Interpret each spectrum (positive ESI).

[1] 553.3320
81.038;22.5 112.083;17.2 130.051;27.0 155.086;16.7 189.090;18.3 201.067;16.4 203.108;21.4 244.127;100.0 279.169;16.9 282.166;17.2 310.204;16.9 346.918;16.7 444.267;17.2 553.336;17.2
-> Low-mass fragments fit 155.086 C12H11+. Elutes at 180 s.

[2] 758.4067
217.131;14.9[C8H17N4O3+] 227.101;24.0 228.102;9.3 241.806;12.4 268.170;23.4[C18H22NO+] 284.122;9.3 344.181;100.0 345.183;16.1 415.234;12.4 468.749;9.0 471.227;10.0[C24H31N4O6+] 588.305;48.8 589.301;16.3 758.406;10.3[precursor]
-> C37H56N7O10+; most likely C37H55N7O10 as [M+H]+. No structure assigned. This scan alone may not settle the call. Elutes at 235 s.
Structure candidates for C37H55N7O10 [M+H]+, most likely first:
  CC(NC(=O)C(N)C(C)C)C(=O)N1CCCC1C(=O)NC(Cc1ccccc1)C(=O)N1CCCC1C(=O)NC(CCC(=O)O)C(=O)NC(C(=O)O)C(C)C (in silico) 16%
  not listed 84%

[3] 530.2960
120.082;16.7[C8H10N+] 127.086;41.8[C6H11N2O+] 155.082;48.4[C7H11N2O2+] 156.087;9.5 181.139;6.6 183.151;9.7 217.133;17.0[C13H17N2O+] 225.074;6.7 227.172;7.1 229.155;100.0[C11H21N2O3+] 230.154;15.7[C15H20NO+] 247.111;7.7[C18H15O+] 256.144;10.4[C15H18N3O+] 284.139;8.7[C16H18N3O2+]
-> Ion formula probably C27H40N5O6+. This scan alone may not settle the call. Elutes at 238 s.
Structure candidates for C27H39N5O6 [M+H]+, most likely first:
  CCC(C)C(NC(=O)C1CCCN1C(=O)C(Cc1ccccc1)NC(=O)C1CCCN1C(=O)CN)C(=O)O 10%
  CC(C)CC(NC(=O)C1CCCN1C(=O)C(Cc1ccccc1)NC(=O)C1CCCN1C(=O)CN)C(=O)O 5%
  not listed 85%

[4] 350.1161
87.024;25.0 99.049;16.6 106.066;33.9[C7H8N+] 114.037;48.1[C5H8NS+] 118.064;20.3 160.042;100.0[C6H10NO2S+] 162.040;16.6 169.106;13.9[C10H17S+] 174.051;18.2[C5H8N3O4+] 201.070;20.5[C8H13N2O2S+] 213.069;19.3[C9H13N2O2S+] 223.051;27.4[C13H7N2O2+] 287.091;17.5 289.102;14.3[C15H17N2O2S+ (CH3NO2 lost)]
-> Tentatively Ampicillin, CC1(C)SC2C(NC(=O)C(N)c3ccccc3)C(=O)N2C1C(=O)O or a related isomer (C16H19N3O4S, [M+H]+). Elutes at 266 s.
Structure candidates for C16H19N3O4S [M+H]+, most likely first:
  Ampicillin, CC1(C)SC2C(NC(=O)C(N)c3ccccc3)C(=O)N2C1C(=O)O 56%
  Penicillin T, CC1(C)SC2C(NC(=O)Cc3ccc(N)cc3)C(=O)N2C1C(=O)O 3%
  not listed 41%

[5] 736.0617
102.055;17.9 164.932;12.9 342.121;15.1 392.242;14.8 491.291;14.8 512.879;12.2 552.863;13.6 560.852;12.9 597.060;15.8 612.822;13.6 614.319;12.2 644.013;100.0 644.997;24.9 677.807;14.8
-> Losses from the precursor: C3H9NO2 to 644.997. Low-mass fragments fit 102.055 C4H8NO2+. Elutes at 269 s.

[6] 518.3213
86.102;13.5 104.106;44.8[C5H14NO+] 146.981;36.8[C2H5NaO4P+] 178.118;12.4 247.096;13.7 275.266;16.9 313.273;34.1[C19H37O3+] 440.078;13.5 459.246;100.0[C21H41NaO7P+ (C3H9N lost)] 459.294;16.9 460.251;35.9 461.252;12.6 473.007;13.3 480.193;14.6
-> Probably LPC 16:0, C24H50NO7P, as [M+Na]+. Elutes at 404 s.

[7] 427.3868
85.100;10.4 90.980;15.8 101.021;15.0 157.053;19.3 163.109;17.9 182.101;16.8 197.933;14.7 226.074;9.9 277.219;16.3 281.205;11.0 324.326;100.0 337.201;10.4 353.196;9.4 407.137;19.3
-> The ion is C25H51N2O3+. This scan alone may not settle the call. Elutes at 446 s.

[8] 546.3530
86.097;14.9[C5H12N+] 104.107;53.5[C5H14NO+] 146.979;41.0 219.175;13.6[C15H23O+] 233.112;15.9 341.345;18.7 348.883;13.2 359.206;13.0 379.171;53.9 380.169;14.0 487.279;100.0[C23H45NaO7P+ (C3H9N lost)] 487.338;13.2 488.282;24.6 546.352;17.8[precursor]
-> Probably LPC 18:0, C26H54NO7P, as [M+Na]+. Elutes at 446 s.

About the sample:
Study organism: Homo sapiens
MS platform: maXis
Preparation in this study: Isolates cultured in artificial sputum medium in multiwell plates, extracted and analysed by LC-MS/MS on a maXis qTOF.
Material: culture
Medium: artificial sputum medium
Project: CF Strains ASM Media
Tags: Cystic Fibrosis, isolates, pathogen
